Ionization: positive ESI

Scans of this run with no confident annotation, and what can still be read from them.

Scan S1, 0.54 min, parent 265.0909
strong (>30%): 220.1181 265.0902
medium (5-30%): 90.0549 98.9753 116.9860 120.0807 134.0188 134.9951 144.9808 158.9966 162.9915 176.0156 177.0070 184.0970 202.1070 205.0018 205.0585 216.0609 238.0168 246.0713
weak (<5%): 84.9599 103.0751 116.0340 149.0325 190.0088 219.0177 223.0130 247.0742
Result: Low-mass fragments fit 116.0340 C4H6NO3+, 90.0549 C3H8NO2+. No formula scored well. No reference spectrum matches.

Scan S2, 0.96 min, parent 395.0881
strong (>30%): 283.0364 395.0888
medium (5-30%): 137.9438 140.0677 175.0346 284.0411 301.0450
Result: Ranked ion formulas (unconfirmed): C18H15ClF3N4O+ 0.13. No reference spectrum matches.

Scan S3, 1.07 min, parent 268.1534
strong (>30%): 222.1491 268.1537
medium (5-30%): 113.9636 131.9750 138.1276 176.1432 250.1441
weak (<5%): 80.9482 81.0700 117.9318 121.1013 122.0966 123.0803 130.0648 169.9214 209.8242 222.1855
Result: Mass differences fit H2O to 250.1441, CH2O2 to 222.1491. Ranked ion formulas (unconfirmed): C14H22NO4+ 0.83. Top candidate: [M+H]+ of C14H21NO4. Assuming C14H22NO4+: assigned ions: 250.1441 C14H20NO3+, 222.1491 C13H20NO2+, 176.1432 C12H18N+, 138.1276 C9H16N+, 130.0648 C9H8N+, 123.0803 C8H11O+, 122.0966 C8H12N+, 121.1013 C9H13+, 81.0700 C6H9+. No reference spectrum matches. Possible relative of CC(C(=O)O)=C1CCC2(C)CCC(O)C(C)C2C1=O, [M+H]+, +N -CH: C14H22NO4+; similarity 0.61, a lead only.
